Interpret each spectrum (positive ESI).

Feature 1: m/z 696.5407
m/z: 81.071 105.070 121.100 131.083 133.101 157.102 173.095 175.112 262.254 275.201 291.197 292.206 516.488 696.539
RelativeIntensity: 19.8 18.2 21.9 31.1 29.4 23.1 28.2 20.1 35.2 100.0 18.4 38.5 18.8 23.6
assignment: - [C8H9+] - - - [C12H13+] [C12H13O+] [C12H15O+] [C18H32N+] [C18H27O2+] [C21H25N+•] [C21H26N+] [C35H64O2+•] [precursor]
Ion formula probably C40H74NO8+. Confidence 0.59. RT 885 s.

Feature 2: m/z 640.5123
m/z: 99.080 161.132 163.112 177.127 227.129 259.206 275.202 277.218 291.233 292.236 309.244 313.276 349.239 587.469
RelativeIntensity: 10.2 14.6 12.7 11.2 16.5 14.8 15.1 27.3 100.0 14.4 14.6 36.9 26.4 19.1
Ion formula probably C37H70NO7+. This scan alone may not settle the call. RT 888 s.

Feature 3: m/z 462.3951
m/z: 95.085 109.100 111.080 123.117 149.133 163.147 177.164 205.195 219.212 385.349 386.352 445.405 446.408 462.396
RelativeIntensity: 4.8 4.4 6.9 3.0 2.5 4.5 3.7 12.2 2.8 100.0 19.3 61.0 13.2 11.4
Ion formula probably C29H52NO3+. This scan alone may not settle the call. RT 895 s.

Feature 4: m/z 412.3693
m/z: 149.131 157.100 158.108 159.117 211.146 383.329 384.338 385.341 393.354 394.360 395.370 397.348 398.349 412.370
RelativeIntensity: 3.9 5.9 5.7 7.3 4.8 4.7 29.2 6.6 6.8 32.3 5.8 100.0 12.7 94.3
Precursor loses C2H4 to 384.338. Fragments with one fitting formula: 159.117 C12H15+, 157.100 C12H13+. RT 890 s.

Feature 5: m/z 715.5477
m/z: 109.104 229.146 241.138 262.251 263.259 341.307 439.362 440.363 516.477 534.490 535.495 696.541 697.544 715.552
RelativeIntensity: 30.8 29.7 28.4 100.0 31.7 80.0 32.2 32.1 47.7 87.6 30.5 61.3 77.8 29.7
Unknown. RT 891 s.

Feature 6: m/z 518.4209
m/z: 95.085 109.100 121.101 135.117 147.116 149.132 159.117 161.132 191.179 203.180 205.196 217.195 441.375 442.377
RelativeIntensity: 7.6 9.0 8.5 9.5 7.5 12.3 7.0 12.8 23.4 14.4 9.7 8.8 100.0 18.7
Likely formula C32H52O4 ([M+NH4]+, ion C32H56NO4+). RT 893 s.

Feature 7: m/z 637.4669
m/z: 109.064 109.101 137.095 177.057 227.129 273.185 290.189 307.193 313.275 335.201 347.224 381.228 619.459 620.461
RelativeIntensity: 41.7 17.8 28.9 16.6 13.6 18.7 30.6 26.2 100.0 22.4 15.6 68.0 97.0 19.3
Ion formula probably C37H65O8+. Another ion of the same compound would help confirm this. RT 888 s.

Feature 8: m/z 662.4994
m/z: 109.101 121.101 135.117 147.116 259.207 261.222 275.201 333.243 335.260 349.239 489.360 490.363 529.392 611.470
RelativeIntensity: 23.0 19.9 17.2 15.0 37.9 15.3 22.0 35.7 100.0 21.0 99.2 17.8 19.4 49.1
assignment: [C8H13+] - [C10H15+] [C11H15+] - [C18H29O+] [C18H27O2+] [C21H33O3+] [C24H33N+•] [C24H31NO+•] - - [C36H51NO2+•] -
Ion formula probably C39H68NO7+. Confidence 0.53. RT 888 s.

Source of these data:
Organism: Euphorbia segetalis
Instrument: Maxis II q-TOF
Preparation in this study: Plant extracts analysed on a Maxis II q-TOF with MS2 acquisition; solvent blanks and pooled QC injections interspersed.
Project: Various plant parts
